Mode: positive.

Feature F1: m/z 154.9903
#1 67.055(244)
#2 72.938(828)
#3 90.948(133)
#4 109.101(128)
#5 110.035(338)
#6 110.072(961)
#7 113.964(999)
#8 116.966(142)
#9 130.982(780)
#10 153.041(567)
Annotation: Probably not a sample metabolite as such: iron adduct ion, FeC4H7N2O+. A better scan would help confirm this. RT = 51 s

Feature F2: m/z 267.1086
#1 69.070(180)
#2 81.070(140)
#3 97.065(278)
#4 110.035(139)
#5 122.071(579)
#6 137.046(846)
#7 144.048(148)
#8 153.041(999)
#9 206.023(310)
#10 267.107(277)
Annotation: Likely formula C11H14N4O4 ([M+H]+, ion C11H15N4O4+). RT = 52 s.
Annotated peaks: 267.107 precursor | 153.041 C5H5N4O2+ | 137.046 C5H5N4O+ | 122.071 C6H8N3+ | 110.035 C4H4N3O+ | 97.065 C6H9O+ | 81.070 C6H9+ | 69.070 C5H9+

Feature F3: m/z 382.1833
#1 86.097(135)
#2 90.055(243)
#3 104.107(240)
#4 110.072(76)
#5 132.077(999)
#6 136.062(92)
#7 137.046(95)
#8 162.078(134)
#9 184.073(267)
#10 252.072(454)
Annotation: Fragments with one fitting formula: 110.072 C5H8N3+, 104.107 C5H14NO+, 90.055 C3H8NO2+, 86.097 C5H12N+. RT = 53 s

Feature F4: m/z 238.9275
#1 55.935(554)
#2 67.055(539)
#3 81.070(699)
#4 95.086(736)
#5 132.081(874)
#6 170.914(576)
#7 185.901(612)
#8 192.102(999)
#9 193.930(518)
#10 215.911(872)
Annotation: Likely inorganic or metal-containing ion. A better scan would help confirm this. RT = 53 s

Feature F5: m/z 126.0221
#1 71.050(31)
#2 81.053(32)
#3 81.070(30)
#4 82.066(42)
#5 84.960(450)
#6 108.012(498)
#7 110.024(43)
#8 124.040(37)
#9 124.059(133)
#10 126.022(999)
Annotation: Taurine, NCCS(=O)(=O)O; C2H7NO3S, [M+H]+. No standard was run. RT = 53 s

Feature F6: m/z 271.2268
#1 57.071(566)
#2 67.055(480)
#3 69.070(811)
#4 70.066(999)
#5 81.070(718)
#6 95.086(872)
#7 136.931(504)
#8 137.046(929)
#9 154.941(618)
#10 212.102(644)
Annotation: Fragments with one fitting formula: 95.086 C7H11+, 81.070 C6H9+, 70.066 C4H8N+, 69.070 C5H9+, 67.055 C5H7+, 57.071 C4H9+. RT = 56 s

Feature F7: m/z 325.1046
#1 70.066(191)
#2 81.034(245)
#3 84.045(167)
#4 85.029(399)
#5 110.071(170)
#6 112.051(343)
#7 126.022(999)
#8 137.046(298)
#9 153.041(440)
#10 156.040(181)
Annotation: Fragments with one fitting formula: 112.051 C4H6N3O+, 110.071 C5H8N3+, 85.029 C4H5O2+, 84.045 C4H6NO+, 81.034 C5H5O+, 70.066 C4H8N+. RT = 56 s

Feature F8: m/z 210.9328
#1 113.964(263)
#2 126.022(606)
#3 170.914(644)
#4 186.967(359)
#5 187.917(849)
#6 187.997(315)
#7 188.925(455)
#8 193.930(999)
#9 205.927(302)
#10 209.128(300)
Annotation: Not annotated. RT = 57 s

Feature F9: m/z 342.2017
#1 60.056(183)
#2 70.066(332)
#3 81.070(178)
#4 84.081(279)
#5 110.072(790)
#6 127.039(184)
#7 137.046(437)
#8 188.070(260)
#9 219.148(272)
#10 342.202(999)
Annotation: Ion formula probably C16H28N3O5+. The call may need more than this one scan. RT = 57 s.
Annotated peaks: 342.202 precursor | 137.046 C4H9O5+ | 127.039 C6H7O3+ | 110.072 C5H8N3+ | 84.081 C5H10N+ | 81.070 C6H9+ | 70.066 C4H8N+

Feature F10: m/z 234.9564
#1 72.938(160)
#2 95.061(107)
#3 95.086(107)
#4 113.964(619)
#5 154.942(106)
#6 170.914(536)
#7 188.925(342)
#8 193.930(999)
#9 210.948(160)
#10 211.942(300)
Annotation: Likely inorganic or metal-containing ion. RT = 58 s

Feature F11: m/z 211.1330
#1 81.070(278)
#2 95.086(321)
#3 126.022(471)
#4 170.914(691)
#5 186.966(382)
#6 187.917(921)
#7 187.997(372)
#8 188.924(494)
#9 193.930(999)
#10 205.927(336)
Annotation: Fragments with one fitting formula: 95.086 C7H11+, 81.070 C6H9+. RT = 59 s

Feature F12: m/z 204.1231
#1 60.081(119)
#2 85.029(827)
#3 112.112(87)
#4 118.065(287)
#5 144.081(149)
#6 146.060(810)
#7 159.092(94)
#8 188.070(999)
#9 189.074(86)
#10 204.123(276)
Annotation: The ion is C9H18NO4+. Much of the strong signal is not assigned to this ion. RT = 59 s

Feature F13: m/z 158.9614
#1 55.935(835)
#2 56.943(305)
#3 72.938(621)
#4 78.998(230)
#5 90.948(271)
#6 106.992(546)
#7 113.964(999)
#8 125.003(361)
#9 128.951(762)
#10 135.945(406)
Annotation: Likely inorganic or metal-containing ion. RT = 59 s

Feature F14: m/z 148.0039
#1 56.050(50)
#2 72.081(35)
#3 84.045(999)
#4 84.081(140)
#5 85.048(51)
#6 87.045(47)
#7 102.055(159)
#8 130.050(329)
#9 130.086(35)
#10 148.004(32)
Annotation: Ion formula probably C2H7NNaO3S+. The call may need more than this one scan. Much of the strong signal is not assigned to this ion. RT = 59 s

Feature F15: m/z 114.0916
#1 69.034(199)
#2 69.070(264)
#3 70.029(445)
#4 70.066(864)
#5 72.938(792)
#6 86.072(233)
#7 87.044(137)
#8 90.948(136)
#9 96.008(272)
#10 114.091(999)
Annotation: Likely formula C6H11NO ([M+H]+, ion C6H12NO+). RT = 59 s.
Annotated peaks: 114.091 precursor | 70.066 C4H8N+ (loss of C2H4O) | 70.029 C3H4NO+ (loss of C3H8) | 69.070 C5H9+ (loss of CH3NO) | 69.034 C4H5O+ (loss of C2H7N)
Candidates, with the chance of each: Aminocaproic acid, NCCCCCC(=O)O as [M+H-H2O]+, p=0.07 | 2,4,5-trimethyl-2,5-dihydro-1,3-oxazole, CC1=NC(C)OC1C as [M+H]+, p=0.04 | 2-[[(1E)-buta-1,3-dienyl]amino]ethanol, C=CC=CNCCO as [M+H]+, p=0.03 | none of these, p=0.86

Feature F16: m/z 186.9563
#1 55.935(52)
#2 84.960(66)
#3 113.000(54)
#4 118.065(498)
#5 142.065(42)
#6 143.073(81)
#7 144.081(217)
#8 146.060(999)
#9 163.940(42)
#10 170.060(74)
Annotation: Likely inorganic or metal-containing ion. A better scan would help confirm this. RT = 59 s

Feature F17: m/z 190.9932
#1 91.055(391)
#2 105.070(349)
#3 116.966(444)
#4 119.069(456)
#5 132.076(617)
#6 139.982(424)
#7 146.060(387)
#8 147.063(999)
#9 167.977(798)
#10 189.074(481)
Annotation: Likely inorganic or metal-containing ion. A better scan would help confirm this. RT = 60 s

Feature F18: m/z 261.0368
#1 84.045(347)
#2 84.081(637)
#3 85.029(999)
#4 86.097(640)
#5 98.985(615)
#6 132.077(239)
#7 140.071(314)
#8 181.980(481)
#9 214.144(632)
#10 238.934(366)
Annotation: Precursor loses C6H10O5 to 98.985. Fragments with one fitting formula: 85.029 C4H5O2+, 84.081 C5H10N+, 84.045 C4H6NO+. RT = 60 s

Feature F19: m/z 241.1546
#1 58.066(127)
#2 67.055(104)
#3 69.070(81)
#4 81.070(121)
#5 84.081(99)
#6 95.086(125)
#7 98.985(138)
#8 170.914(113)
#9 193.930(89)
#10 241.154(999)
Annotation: Ion formula probably C12H21N2O3+. The call may need more than this one scan. RT = 61 s.
Annotated peaks: 241.154 precursor | 95.086 C7H11+ | 84.081 C5H10N+ | 81.070 C6H9+ | 69.070 C5H9+ | 67.055 C5H7+ | 58.066 C3H8N+

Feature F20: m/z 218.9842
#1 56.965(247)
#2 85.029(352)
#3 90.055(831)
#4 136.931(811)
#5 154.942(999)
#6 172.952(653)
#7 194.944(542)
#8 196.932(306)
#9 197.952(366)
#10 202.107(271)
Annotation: Likely inorganic or metal-containing ion. RT = 61 s

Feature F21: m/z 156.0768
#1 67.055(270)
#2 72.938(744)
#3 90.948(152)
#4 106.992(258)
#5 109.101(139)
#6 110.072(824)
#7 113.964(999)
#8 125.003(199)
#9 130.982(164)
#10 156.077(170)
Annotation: The ion is C6H10N3O2+. Much of the strong signal is not assigned to this ion. RT = 62 s

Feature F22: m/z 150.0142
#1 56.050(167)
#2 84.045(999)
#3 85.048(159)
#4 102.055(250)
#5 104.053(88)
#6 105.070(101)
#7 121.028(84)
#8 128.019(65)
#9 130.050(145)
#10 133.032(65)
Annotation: No annotation. RT = 62 s

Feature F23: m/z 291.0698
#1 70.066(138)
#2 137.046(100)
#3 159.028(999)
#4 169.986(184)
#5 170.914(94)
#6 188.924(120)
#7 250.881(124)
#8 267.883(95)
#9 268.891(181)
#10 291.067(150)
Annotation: [M+Na]+ of C10H12N4O5; a weak lead is Inosine, O=c1nc[nH]c2c1ncn2C1OC(CO)C(O)C1O or something close to it. RT = 63 s.
Annotated peaks: 159.028 C5H4N4NaO+ | 137.046 C5H5N4O+ | 70.066 C4H8N+
Candidates for C10H12N4O5 [M+Na]+, with the chance of each: Inosine, O=c1nc[nH]c2c1ncn2C1OC(CO)C(O)C1O, p=0.23 | O=C1N=CN=C2C1C=NN2C1OC(CO)C(O)C1O, p=0.05 | none of these, p=0.72

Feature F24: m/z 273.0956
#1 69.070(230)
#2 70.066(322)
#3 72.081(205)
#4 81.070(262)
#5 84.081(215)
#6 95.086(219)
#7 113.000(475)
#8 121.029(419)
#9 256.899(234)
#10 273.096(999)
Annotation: Ion formula probably C11H14N4NaO3+. This ion alone may not settle the call. RT = 64 s.
Annotated peaks: 273.096 precursor | 121.029 C7H5O2+ | 95.086 C7H11+ | 84.081 C5H10N+ | 81.070 C6H9+ | 72.081 C4H10N+ | 70.066 C4H8N+ | 69.070 C5H9+

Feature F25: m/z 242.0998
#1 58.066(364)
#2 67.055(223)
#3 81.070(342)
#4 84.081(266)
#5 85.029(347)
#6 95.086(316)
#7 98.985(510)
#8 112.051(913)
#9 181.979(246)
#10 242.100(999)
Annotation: Ion formula probably C9H17NNaO5+. This ion alone may not settle the call. RT = 64 s.
Annotated peaks: 242.100 precursor | 95.086 C7H11+ | 85.029 C4H5O2+ | 84.081 C5H10N+ | 81.070 C6H9+ | 67.055 C5H7+ | 58.066 C3H8N+

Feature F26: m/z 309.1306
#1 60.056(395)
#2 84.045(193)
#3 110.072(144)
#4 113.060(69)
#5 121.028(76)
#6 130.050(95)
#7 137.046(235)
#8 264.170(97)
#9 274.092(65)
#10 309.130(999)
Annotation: Ion formula probably C11H21N2O8+. A better scan would help confirm this. RT = 64 s.
Annotated peaks: 309.130 precursor | 274.092 C11H16NO7+ (loss of H2O + NH3) | 137.046 C4H9O5+ | 130.050 C5H8NO3+ | 121.028 C7H5O2+ | 113.060 C6H9O2+ | 84.045 C4H6NO+

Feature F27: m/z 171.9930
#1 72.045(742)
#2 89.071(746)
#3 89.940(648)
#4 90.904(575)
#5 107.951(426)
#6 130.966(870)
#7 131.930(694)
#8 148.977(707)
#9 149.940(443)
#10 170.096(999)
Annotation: Likely inorganic or metal-containing ion. A better scan would help confirm this. RT = 64 s

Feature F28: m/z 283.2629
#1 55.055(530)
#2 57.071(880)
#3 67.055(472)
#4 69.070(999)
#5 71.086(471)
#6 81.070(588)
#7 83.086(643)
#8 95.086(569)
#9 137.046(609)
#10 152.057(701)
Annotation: Fragments with one fitting formula: 95.086 C7H11+, 83.086 C6H11+, 81.070 C6H9+, 71.086 C5H11+, 69.070 C5H9+, 67.055 C5H7+, 57.071 C4H9+, 55.055 C4H7+. RT = 65 s

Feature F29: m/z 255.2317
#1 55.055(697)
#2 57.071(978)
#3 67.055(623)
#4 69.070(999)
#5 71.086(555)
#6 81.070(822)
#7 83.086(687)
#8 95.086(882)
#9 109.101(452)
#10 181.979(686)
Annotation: Fragments with one fitting formula: 109.101 C8H13+, 95.086 C7H11+, 83.086 C6H11+, 81.070 C6H9+, 71.086 C5H11+, 69.070 C5H9+, 67.055 C5H7+, 57.071 C4H9+, 55.055 C4H7+. RT = 65 s

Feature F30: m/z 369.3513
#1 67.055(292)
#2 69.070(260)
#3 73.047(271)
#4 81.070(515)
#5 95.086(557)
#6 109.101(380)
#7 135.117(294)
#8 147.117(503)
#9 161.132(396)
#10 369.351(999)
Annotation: Fragments with one fitting formula: 161.132 C12H17+, 147.117 C11H15+, 135.117 C10H15+, 109.101 C8H13+, 95.086 C7H11+, 81.070 C6H9+, 69.070 C5H9+, 67.055 C5H7+. RT = 65 s

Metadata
Organism or sample type: Mus musculus
Acquired on: Q Exactive
Study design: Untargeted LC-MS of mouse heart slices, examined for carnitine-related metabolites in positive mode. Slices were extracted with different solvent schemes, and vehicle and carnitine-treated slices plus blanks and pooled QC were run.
Material: heart slices
Latitude and longitude as deposited: 35.19 N, 97.44 W
Extract: methanol-water (1:1)
Method: C8 column, positive mode, Q Exactive
Dataset: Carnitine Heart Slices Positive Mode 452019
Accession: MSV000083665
